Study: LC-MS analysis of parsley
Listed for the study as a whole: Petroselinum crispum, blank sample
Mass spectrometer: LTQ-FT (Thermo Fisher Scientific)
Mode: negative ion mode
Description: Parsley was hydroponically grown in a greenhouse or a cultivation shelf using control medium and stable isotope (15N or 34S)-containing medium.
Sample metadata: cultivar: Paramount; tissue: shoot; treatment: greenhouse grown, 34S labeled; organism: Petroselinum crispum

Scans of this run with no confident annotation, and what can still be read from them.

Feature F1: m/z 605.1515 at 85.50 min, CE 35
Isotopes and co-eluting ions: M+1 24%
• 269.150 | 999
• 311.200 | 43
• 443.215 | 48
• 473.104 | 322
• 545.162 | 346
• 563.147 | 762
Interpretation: Ion formula C28H29O15-; adduct and structure open. This scan alone may not settle the call. Much of the strong signal is not assigned to this ion.

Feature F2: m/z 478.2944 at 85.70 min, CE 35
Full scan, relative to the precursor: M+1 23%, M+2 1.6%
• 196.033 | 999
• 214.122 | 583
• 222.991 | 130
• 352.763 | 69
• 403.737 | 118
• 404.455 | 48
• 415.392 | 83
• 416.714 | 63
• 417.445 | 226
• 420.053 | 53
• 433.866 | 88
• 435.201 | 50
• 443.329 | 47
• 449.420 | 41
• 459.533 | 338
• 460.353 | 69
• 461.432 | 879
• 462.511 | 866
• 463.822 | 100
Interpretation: A weak lead: LPE 18:1, C23H46NO7P, [M-H]-. Much of the strong signal is not assigned to this ion.

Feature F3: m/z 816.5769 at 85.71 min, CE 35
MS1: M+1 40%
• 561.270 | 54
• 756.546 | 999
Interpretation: Ion formula probably C44H83NO10P-. Much of the strong signal is not assigned to this ion.

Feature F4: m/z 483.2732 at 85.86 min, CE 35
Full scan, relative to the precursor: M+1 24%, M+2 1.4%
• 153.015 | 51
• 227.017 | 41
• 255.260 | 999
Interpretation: Ion formula probably C22H44O9P-. This scan alone may not settle the call. Much of the strong signal is not assigned to this ion.

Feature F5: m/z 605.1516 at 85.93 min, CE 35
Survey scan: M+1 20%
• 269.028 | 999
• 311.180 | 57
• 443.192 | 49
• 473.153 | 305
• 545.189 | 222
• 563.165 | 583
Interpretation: Ion formula C28H29O15-; adduct and structure open. This scan alone may not settle the call. Much of the strong signal is not assigned to this ion.

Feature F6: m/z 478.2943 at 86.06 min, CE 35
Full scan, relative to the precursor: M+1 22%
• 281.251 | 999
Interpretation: Ion formula probably C23H45NO7P-. This scan alone may not settle the call.

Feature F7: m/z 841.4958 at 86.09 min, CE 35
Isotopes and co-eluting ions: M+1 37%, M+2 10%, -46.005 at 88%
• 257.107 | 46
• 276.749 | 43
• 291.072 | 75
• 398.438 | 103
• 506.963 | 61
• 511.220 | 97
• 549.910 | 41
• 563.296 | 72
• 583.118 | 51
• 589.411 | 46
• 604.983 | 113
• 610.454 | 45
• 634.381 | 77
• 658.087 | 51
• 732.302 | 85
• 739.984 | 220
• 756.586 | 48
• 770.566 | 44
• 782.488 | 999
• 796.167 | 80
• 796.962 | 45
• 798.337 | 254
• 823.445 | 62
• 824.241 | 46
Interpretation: Ion formula probably C44H73O15-.

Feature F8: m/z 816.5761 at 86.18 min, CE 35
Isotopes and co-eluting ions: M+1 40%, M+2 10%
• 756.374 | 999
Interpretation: Ion formula C44H83NO10P-; adduct and structure open. Much of the strong signal is not assigned to this ion.

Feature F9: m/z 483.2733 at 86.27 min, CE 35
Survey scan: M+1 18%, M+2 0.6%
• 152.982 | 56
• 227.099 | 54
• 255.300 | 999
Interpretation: Ion formula C22H44O9P-; adduct and structure open. This scan alone may not settle the call. Much of the strong signal is not assigned to this ion.

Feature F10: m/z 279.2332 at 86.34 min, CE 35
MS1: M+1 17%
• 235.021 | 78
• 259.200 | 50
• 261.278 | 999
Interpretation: Ion formula probably C18H31O2-. Much of the strong signal is not assigned to this ion.

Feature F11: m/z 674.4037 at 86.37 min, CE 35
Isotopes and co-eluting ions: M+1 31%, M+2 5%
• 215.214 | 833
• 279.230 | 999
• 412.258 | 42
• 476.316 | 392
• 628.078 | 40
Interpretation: Ion formula probably C34H61NO10P-. This scan alone may not settle the call. Much of the strong signal is not assigned to this ion.

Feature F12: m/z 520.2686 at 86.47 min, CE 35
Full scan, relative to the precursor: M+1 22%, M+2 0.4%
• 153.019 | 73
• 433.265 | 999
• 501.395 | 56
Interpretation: Ion formula probably C24H43NO9P-. This scan alone may not settle the call.

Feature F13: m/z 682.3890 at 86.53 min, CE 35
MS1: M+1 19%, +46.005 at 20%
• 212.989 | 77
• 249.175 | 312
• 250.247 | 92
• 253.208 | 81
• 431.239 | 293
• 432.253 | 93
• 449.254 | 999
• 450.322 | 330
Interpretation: Ion formula probably C36H57O12-. What was isolated is the M+1 isotope of that ion.

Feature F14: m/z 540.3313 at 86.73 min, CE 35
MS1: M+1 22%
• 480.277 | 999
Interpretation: Ion formula C25H51NO9P-; adduct and structure open. This scan alone may not settle the call.

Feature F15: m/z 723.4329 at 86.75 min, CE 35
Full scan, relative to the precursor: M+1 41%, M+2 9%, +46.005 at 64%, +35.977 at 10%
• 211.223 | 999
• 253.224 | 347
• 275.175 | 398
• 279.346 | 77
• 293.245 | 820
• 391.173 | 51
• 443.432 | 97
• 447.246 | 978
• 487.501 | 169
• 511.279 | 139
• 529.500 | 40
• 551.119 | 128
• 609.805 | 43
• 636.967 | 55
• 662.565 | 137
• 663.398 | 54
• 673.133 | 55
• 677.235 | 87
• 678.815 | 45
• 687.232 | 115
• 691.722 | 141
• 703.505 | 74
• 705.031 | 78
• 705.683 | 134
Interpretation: Ion formula probably C39H63O12-. This scan alone may not settle the call. Much of the strong signal is not assigned to this ion.

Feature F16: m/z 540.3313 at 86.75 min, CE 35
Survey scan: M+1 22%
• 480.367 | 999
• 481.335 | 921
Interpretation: Ion formula C25H51NO9P-; adduct and structure open. This scan alone may not settle the call. Much of the strong signal is not assigned to this ion.
